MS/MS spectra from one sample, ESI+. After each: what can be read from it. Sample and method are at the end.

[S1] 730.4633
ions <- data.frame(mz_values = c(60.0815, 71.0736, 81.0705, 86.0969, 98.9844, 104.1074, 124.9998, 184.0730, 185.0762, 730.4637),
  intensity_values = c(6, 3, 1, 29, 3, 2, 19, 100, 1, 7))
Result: Likely the lipid PC 30:4;O2 (C38H69NO10P, [M]+). CE 27.5.
Annotated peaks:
- 60.0815 C3H10N+
- 86.0969 C5H12N+
- 124.9998 C2H6O4P+
- 184.0730 C5H15NO4P+
- 730.4637 precursor

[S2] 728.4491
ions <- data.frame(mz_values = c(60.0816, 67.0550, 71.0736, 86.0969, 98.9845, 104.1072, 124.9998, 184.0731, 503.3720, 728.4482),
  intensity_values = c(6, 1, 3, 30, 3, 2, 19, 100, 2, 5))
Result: A weak lead: PS 32:4, C38H66NO10P, [M+H]+. CE 27.5.
Annotated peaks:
- 60.0816 C3H10N+
- 86.0969 C5H12N+
- 124.9998 C2H6O4P+
- 184.0731 C5H15NO4P+
- 728.4482 precursor

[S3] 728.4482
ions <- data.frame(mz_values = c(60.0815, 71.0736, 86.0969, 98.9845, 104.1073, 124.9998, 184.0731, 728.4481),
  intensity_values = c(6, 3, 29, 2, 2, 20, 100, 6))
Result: A weak lead: PS 32:4, C38H66NO10P, [M+H]+. CE 27.5.
Annotated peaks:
- 60.0815 C3H10N+
- 86.0969 C5H12N+
- 124.9998 C2H6O4P+
- 184.0731 C5H15NO4P+
- 728.4481 precursor

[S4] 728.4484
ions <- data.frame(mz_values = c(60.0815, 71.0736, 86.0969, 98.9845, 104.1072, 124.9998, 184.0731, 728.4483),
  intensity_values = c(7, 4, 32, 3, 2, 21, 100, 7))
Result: A weak lead: PS 32:4, C38H66NO10P, [M+H]+. CE 27.5.
Annotated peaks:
- 60.0815 C3H10N+
- 86.0969 C5H12N+
- 124.9998 C2H6O4P+
- 184.0731 C5H15NO4P+
- 728.4483 precursor

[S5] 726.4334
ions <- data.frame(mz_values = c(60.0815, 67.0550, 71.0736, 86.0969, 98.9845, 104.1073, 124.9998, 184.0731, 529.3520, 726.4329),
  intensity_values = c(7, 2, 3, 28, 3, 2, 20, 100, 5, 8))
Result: Tentative formulas, best first: C38H65NO10P+ (90% of fragment height); C43H61NNaO7+ (90% of fragment height). If right, neutral C38H64NO10P, [M+H]+. If C38H65NO10P+: assigned ions: 184.0731 C5H15NO4P+, 124.9998 C2H6O4P+, 86.0969 C5H12N+, 60.0815 C3H10N+. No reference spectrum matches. CE 27.5.

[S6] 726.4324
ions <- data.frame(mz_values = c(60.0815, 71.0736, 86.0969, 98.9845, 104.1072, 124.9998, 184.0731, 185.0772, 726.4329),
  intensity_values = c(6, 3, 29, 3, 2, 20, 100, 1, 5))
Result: Tentative formulas, best first: C38H65NO10P+ (88% of fragment height); C43H61NNaO7+ (88% of fragment height). If right, neutral C38H64NO10P, [M+H]+. If C38H65NO10P+: assigned ions: 184.0731 C5H15NO4P+, 124.9998 C2H6O4P+, 86.0969 C5H12N+, 60.0815 C3H10N+. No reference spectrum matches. CE 27.5.

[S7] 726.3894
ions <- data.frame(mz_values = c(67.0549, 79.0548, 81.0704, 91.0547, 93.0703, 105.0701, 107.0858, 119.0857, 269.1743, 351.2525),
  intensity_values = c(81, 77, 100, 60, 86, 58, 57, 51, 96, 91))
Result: Tentative composition C33H60NO16+. CE 27.5.
Annotated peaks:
- 67.0549 C5H7+
- 79.0548 C6H7+
- 81.0704 C6H9+
- 91.0547 C7H7+
- 93.0703 C7H9+
- 105.0701 C8H9+
- 107.0858 C8H11+
- 119.0857 C9H11+
- 269.1743 C15H25O4+
- 351.2525 C21H35O4+

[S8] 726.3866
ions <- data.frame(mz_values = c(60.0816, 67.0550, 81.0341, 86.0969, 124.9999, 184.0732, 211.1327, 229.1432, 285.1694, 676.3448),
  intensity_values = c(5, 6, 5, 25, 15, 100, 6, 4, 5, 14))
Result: Small ions: 86.0969 C5H12N+, 81.0341 C5H5O+. Formula: undetermined. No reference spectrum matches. CE 27.5.

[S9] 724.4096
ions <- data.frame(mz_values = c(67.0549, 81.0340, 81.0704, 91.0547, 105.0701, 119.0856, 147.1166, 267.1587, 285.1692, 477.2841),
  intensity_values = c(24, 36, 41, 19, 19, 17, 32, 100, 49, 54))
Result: Tentative formulas, best first: C34H62NO15+ (87% of fragment height). If right, neutral C34H58O15, [M+NH4]+. If C34H62NO15+: main product ions: 285.1692 C15H25O5+, 267.1587 C15H23O4+, 147.1166 C11H15+, 119.0856 C9H11+, 105.0701 C8H9+, 91.0547 C7H7+, 81.0704 C6H9+, 81.0340 C5H5O+, 67.0549 C5H7+. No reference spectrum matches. CE 27.5.

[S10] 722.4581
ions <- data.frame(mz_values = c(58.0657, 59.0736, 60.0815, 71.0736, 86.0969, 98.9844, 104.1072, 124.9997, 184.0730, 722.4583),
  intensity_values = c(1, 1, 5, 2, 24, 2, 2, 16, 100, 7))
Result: Likely the lipid PC 28:2;O3 (C36H68NO11P, [M+H]+). CE 27.5.
Annotated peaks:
- 60.0815 C3H10N+
- 86.0969 C5H12N+
- 124.9997 C2H6O4P+
- 184.0730 C5H15NO4P+
- 722.4583 precursor

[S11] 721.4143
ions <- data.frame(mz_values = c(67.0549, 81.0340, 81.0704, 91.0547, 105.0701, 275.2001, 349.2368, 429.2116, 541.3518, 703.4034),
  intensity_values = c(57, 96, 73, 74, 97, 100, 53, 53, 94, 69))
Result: Likely formula C39H60O12 ([M+H]+, ion C39H61O12+). CE 27.5.
Annotated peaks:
- 67.0549 C5H7+
- 81.0340 C5H5O+
- 81.0704 C6H9+
- 91.0547 C7H7+
- 105.0701 C8H9+
- 275.2001 C18H27O2+
- 349.2368 C21H33O4+
- 429.2116 C21H33O9+
- 541.3518 C33H49O6+ (C6H12O6 lost)
- 703.4034 C39H59O11+ (H2O lost)

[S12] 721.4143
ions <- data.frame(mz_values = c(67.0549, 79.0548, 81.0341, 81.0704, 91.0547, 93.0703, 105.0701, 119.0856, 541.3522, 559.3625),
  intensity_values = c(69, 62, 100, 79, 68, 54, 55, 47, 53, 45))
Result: Likely formula C39H60O12 ([M+H]+, ion C39H61O12+). CE 27.5.
Annotated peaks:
- 67.0549 C5H7+
- 79.0548 C6H7+
- 81.0341 C5H5O+
- 81.0704 C6H9+
- 91.0547 C7H7+
- 93.0703 C7H9+
- 105.0701 C8H9+
- 119.0856 C9H11+
- 541.3522 C33H49O6+ (C6H12O6 lost)
- 559.3625 C33H51O7+ (C6H10O5 lost)

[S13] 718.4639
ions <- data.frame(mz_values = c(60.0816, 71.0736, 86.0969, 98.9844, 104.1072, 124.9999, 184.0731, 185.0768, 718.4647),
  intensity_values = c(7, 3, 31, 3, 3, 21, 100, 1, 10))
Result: Tentative formulas, best first: C37H69NO10P+ (87% of fragment height). If right, neutral C37H68NO10P, [M+H]+. If C37H69NO10P+: fragment formulas: 184.0731 C5H15NO4P+, 124.9999 C2H6O4P+, 86.0969 C5H12N+, 60.0816 C3H10N+. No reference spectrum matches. CE 27.5.

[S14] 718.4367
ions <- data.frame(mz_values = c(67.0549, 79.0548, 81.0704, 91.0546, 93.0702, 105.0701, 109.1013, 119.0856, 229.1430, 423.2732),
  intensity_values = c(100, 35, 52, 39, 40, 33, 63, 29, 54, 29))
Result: Likely formula C36H60O13 ([M+NH4]+, ion C36H64NO13+). CE 27.5.
Annotated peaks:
- 67.0549 C5H7+
- 79.0548 C6H7+
- 81.0704 C6H9+
- 91.0546 C7H7+
- 93.0702 C7H9+
- 105.0701 C8H9+
- 109.1013 C8H13+
- 119.0856 C9H11+
- 229.1430 C12H21O4+
- 423.2732 C24H39O6+

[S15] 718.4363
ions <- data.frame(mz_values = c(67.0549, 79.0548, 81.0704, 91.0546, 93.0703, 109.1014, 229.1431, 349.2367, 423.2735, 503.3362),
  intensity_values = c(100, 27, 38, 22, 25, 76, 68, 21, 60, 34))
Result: Likely formula C36H60O13 ([M+NH4]+, ion C36H64NO13+). CE 27.5.
Annotated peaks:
- 67.0549 C5H7+
- 79.0548 C6H7+
- 81.0704 C6H9+
- 91.0546 C7H7+
- 93.0703 C7H9+
- 109.1014 C8H13+
- 229.1431 C12H21O4+
- 349.2367 C21H33O4+
- 423.2735 C24H39O6+

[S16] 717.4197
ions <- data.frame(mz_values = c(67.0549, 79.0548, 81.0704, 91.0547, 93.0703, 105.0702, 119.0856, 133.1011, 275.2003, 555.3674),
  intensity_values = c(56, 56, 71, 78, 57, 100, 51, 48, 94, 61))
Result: Losses from the precursor: C6H10O5 to 555.3674. Tentative formulas, best first: C40H61O11+ (95% of fragment height). If right, neutral C40H60O11, [M+H]+. If C40H61O11+: peaks explained: 555.3674 C34H51O6+, 275.2003 C18H27O2+, 133.1011 C10H13+, 119.0856 C9H11+, 105.0702 C8H9+, 93.0703 C7H9+, 91.0547 C7H7+, 81.0704 C6H9+, 79.0548 C6H7+, 67.0549 C5H7+. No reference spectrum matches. CE 27.5.

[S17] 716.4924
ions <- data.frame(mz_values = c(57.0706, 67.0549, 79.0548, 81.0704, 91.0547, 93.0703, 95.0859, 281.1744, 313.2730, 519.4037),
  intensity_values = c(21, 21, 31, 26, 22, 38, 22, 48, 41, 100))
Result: Small ions: 95.0859 C7H11+, 93.0703 C7H9+, 91.0547 C7H7+, 81.0704 C6H9+, 79.0548 C6H7+. Tentative formulas, best first: C38H70NO11+ (83% of fragment height). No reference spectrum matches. CE 27.5.

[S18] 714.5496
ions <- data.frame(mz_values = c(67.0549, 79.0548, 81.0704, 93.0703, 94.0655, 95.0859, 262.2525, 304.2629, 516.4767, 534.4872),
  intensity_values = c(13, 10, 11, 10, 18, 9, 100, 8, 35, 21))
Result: A weak lead: HexCer 34:2;O3, C40H75NO9, [M+H]+. CE 27.5.
Annotated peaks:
- 67.0549 C5H7+
- 79.0548 C6H7+
- 81.0704 C6H9+
- 93.0703 C7H9+
- 94.0655 C6H8N+
- 95.0859 C7H11+
- 262.2525 C18H32N+
- 304.2629 C20H34NO+
- 516.4767 C34H62NO2+ (C6H14O7 lost)
- 534.4872 C34H64NO3+ (C6H12O6 lost)

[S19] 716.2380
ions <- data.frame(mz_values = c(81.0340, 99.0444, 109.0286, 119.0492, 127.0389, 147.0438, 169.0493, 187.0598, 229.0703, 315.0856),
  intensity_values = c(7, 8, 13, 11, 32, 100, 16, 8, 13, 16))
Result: Likely formula C31H38O18 ([M+NH4]+, ion C31H42NO18+). Likely class: Carboxylic acids and derivatives. CE 27.5.
Possible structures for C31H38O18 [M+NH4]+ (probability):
- CC(=O)OCC1OC(OC2(COC(C)=O)OC(COC(=O)C=Cc3ccc(O)cc3)C(OC(C)=O)C2O)C(O)C(OC(C)=O)C1OC(C)=O, p=0.05
- CC(=O)OCC1OC(OC2(COC(C)=O)OC(COC(C)=O)C(OC(C)=O)C2OC(=O)C=Cc2ccc(O)cc2)C(OC(C)=O)C(O)C1O, p=0.05
- CC(=O)OCC1OC(OC2(COC(C)=O)OC(COC(C)=O)C(O)C2OC(=O)C=Cc2ccc(O)cc2)C(OC(C)=O)C(OC(C)=O)C1O, p=0.04
- not listed, p=0.86
Annotated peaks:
- 81.0340 C5H5O+
- 99.0444 C5H7O2+
- 109.0286 C6H5O2+
- 119.0492 C8H7O+
- 127.0389 C6H7O3+
- 147.0438 C9H7O2+
- 169.0493 C8H9O4+
- 187.0598 C8H11O5+
- 229.0703 C10H13O6+
- 315.0856 C17H15O6+

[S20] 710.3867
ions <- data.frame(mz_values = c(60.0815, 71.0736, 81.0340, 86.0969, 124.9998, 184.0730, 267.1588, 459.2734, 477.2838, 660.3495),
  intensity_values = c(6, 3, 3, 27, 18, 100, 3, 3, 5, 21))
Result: Tentative formulas, best first: C33H61NO13P+ (95% of fragment height); C38H57NNaO10+ (95% of fragment height). If C33H61NO13P+: main product ions: 660.3495 C32H55NO11P+, 477.2838 C20H46O10P+, 184.0730 C5H15NO4P+, 124.9998 C2H6O4P+, 86.0969 C5H12N+, 60.0815 C3H10N+. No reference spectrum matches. CE 27.5.

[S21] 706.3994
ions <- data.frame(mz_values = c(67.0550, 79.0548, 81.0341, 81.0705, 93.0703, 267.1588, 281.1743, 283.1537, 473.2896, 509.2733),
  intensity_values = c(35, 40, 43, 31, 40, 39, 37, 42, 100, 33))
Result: Tentative composition C34H60NO14+. CE 27.5.
Annotated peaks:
- 67.0550 C5H7+
- 79.0548 C6H7+
- 81.0341 C5H5O+
- 81.0705 C6H9+
- 93.0703 C7H9+
- 267.1588 C15H23O4+
- 281.1743 C16H25O4+
- 283.1537 C15H23O5+

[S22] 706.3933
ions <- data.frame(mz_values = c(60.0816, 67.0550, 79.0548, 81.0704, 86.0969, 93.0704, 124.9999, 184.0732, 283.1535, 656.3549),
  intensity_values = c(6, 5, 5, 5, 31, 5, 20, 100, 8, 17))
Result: Likely formula C34H60NO12P ([M+H]+, ion C34H61NO12P+). CE 27.5.
Annotated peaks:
- 60.0816 C3H10N+
- 67.0550 C5H7+
- 79.0548 C6H7+
- 81.0704 C6H9+
- 86.0969 C5H12N+
- 93.0704 C7H9+
- 124.9999 C2H6O4P+
- 184.0732 C5H15NO4P+
- 283.1535 C15H23O5+
- 656.3549 C33H55NO10P+ (CH6O2 lost)

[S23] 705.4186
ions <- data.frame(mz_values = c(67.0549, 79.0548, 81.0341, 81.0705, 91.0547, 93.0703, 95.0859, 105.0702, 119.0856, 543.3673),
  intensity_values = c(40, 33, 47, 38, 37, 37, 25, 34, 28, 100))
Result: Losses from the precursor: C6H10O5 to 543.3673. Small ions: 119.0856 C9H11+, 105.0702 C8H9+, 95.0859 C7H11+, 93.0703 C7H9+, 91.0547 C7H7+, 81.0705 C6H9+, 81.0341 C5H5O+, 79.0548 C6H7+. Formula: undetermined. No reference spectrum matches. CE 27.5.

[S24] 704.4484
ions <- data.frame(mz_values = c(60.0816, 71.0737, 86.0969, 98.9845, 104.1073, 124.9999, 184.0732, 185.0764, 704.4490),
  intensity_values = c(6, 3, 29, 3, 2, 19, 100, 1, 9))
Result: A weak lead: PC 28:3;O2, C36H66NO10P, [M+H]+. CE 27.5.
Annotated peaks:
- 60.0816 C3H10N+
- 86.0969 C5H12N+
- 124.9999 C2H6O4P+
- 184.0732 C5H15NO4P+
- 704.4490 precursor

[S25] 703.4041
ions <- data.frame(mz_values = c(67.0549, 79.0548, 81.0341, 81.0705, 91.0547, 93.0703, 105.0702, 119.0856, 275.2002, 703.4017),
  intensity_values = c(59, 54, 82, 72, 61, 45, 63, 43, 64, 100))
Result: Tentative formulas, best first: C39H59O11+ (82% of fragment height). If right, neutral C39H58O11, [M+H]+. If C39H59O11+: assigned ions: 275.2002 C18H27O2+, 119.0856 C9H11+, 105.0702 C8H9+, 93.0703 C7H9+, 91.0547 C7H7+, 81.0705 C6H9+, 81.0341 C5H5O+, 79.0548 C6H7+, 67.0549 C5H7+. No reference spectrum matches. CE 27.5.

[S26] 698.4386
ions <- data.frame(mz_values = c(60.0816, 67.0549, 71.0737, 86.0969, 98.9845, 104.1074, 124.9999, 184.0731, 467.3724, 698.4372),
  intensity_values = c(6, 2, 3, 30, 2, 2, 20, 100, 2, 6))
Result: Tentative formulas, best first: C37H65NO9P+ (87% of fragment height). If right, neutral C37H64NO9P, [M+H]+. If C37H65NO9P+: main product ions: 184.0731 C5H15NO4P+, 124.9999 C2H6O4P+, 86.0969 C5H12N+, 60.0816 C3H10N+. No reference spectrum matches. CE 27.5.

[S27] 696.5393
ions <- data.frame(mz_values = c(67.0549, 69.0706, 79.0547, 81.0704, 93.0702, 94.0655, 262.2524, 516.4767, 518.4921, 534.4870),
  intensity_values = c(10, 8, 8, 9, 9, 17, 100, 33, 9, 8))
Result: A weak lead: HexCer 34:3;O2, C40H73NO8, [M+H]+. CE 27.5.
Annotated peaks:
- 67.0549 C5H7+
- 69.0706 C5H9+
- 79.0547 C6H7+
- 81.0704 C6H9+
- 93.0702 C7H9+
- 94.0655 C6H8N+
- 262.2524 C18H32N+
- 516.4767 C34H62NO2+ (C6H12O6 lost)
- 518.4921 C34H64NO2+ (C6H10O6 lost)
- 534.4870 C34H64NO3+ (C6H10O5 lost)

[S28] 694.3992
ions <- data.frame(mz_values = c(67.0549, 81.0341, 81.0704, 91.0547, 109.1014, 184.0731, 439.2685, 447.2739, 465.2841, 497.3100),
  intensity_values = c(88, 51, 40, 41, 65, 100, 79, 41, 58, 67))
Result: Small ions: 109.1014 C8H13+, 91.0547 C7H7+, 81.0704 C6H9+, 81.0341 C5H5O+, 67.0549 C5H7+. Formula: undetermined. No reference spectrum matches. CE 27.5.

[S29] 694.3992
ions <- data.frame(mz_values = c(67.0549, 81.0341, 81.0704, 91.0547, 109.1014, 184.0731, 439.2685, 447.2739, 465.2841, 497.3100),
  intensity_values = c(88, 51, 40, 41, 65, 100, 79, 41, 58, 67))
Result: Small ions: 109.1014 C8H13+, 91.0547 C7H7+, 81.0704 C6H9+, 81.0341 C5H5O+, 67.0549 C5H7+. Formula: undetermined. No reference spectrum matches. CE 27.5.

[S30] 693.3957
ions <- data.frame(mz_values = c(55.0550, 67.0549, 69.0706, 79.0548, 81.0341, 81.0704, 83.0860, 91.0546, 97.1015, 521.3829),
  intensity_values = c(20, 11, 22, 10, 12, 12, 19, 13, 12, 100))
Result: Tentative composition C34H62O12P+. CE 27.5.
Annotated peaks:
- 55.0550 C4H7+
- 67.0549 C5H7+
- 69.0706 C5H9+
- 79.0548 C6H7+
- 81.0341 C5H5O+
- 81.0704 C6H9+
- 83.0860 C6H11+
- 91.0546 C7H7+
- 97.1015 C7H13+
- 521.3829 C31H53O6+ (C3H9O6P lost)

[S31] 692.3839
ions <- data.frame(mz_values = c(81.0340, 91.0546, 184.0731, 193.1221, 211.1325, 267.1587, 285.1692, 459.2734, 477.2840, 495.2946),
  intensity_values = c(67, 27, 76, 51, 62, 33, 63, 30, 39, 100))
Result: Small ions: 91.0546 C7H7+, 81.0340 C5H5O+. Formula: undetermined. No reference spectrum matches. CE 27.5.

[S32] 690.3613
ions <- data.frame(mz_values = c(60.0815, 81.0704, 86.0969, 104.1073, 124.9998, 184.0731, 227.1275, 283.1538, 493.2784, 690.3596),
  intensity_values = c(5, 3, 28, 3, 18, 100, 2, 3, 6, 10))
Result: Tentative composition C33H57NO12P+. CE 27.5.
Annotated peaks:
- 60.0815 C3H10N+
- 86.0969 C5H12N+
- 124.9998 C2H6O4P+
- 184.0731 C5H15NO4P+
- 690.3596 precursor

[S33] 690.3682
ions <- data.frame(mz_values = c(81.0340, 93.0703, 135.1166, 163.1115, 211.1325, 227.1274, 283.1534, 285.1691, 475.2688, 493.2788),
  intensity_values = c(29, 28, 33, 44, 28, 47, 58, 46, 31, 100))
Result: A weak lead: MGDG 24:5;O4, C33H52O14, [M+NH4]+. CE 27.5.
Annotated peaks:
- 81.0340 C5H5O+
- 93.0703 C7H9+
- 135.1166 C10H15+
- 163.1115 C11H15O+
- 211.1325 C12H19O3+
- 227.1274 C12H19O4+
- 283.1534 C15H23O5+
- 285.1691 C15H25O5+
- 493.2788 C27H41O8+ (C6H15NO6 lost)

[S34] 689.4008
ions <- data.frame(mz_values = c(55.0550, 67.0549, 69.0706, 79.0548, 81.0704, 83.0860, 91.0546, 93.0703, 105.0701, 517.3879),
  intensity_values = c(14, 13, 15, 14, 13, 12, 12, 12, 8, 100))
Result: Small ions: 105.0701 C8H9+, 93.0703 C7H9+, 91.0546 C7H7+, 83.0860 C6H11+, 81.0704 C6H9+, 79.0548 C6H7+, 69.0706 C5H9+, 67.0549 C5H7+. Formula: undetermined. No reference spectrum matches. CE 27.5.
